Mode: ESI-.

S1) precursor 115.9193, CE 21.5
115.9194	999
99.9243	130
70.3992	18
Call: Reads as inorganic or metal-containing ion. A better scan would help confirm this. tR 871 s.

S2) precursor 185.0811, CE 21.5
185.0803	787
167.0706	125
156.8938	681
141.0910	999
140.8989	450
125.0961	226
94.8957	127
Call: Losses from the precursor: H2O to 167.0706, CO2 to 141.0910. No confident formula. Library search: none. tR 872 s.

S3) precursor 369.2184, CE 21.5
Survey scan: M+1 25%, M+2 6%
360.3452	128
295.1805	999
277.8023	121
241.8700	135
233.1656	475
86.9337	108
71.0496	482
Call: Tentative composition C22H29N2O3-. A better scan would help confirm this. tR 872 s.

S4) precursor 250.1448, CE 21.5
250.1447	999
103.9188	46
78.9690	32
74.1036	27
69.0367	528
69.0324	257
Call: Reads as inorganic or metal-containing ion. A better scan would help confirm this. tR 873 s.

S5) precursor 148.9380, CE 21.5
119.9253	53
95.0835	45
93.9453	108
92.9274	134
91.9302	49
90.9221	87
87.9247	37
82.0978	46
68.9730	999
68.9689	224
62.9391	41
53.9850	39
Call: Reads as inorganic or metal-containing ion. The spectrum may be mixed. tR 873 s.

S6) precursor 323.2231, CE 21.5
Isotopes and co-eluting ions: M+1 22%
323.2217	550	precursor
305.2124	999	C19H29O3- (H2O lost)
105.4130	44
101.5817	52
71.1630	87
71.1598	107
71.1548	96
63.3286	52
61.6678	46
Call: Ion C19H31O4-, likely [M-H]- of C19H32O4; structure open. A better scan would help confirm this. tR 875 s.

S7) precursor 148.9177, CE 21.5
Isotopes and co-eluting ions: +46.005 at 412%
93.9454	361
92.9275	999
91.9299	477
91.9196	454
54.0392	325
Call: Reads as inorganic or metal-containing ion. tR 875 s.

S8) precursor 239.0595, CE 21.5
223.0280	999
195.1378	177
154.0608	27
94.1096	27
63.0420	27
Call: Tentative formulas, best first: C8H15O6S- 0.55; C11H12ClN2O2- 0.10. The first would be C8H16O6S as [M-H]-. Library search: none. tR 878 s.

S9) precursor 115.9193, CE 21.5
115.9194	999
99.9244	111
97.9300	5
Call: Reads as inorganic or metal-containing ion. A better scan would help confirm this. tR 881 s.

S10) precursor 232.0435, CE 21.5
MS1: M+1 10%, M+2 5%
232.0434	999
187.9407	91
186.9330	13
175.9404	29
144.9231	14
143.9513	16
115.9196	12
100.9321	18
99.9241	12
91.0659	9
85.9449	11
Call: Reads as inorganic or metal-containing ion. tR 883 s.

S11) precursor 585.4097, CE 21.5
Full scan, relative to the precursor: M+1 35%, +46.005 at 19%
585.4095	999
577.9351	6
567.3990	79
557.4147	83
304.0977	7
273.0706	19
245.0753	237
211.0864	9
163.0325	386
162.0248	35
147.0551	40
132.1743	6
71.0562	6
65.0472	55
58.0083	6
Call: Losses from the precursor: H2O to 567.3990, CO to 557.4147. No confident formula. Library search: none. tR 884 s.

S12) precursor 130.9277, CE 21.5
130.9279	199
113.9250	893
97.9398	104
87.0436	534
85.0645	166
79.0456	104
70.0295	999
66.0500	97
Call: Reads as inorganic or metal-containing ion. A better scan would help confirm this. The spectrum may be mixed. tR 884 s.

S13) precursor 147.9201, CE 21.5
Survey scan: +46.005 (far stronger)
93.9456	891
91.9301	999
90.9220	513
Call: Reads as inorganic or metal-containing ion. A better scan would help confirm this. tR 885 s.

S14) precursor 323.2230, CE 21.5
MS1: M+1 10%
323.2219	471	precursor
320.1150	52
305.2123	999	C19H29O3- (H2O lost)
305.1791	79
269.8189	55
223.0623	50
63.9591	47
Call: Ion C19H31O4-, likely [M-H]- of C19H32O4; structure open. tR 887 s.

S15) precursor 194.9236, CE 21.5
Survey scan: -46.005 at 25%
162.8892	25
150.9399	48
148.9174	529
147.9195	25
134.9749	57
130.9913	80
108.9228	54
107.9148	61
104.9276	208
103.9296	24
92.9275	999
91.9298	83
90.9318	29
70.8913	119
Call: Reads as inorganic or metal-containing ion. tR 887 s.

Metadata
Organism: Solanum lycopersicum
Mass spectrometer: Thermo Q Exactive Plus Orbitrap
Material: roots
Treatment: control (no waterlogging)
Strain: Moneymaker
Extract: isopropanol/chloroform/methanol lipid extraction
Method: C30 reversed phase, negative mode
This injection: chromatography: Reversed phase; Thermo Accucore C30 (150 x 2.1mm,2.6um)
Dataset: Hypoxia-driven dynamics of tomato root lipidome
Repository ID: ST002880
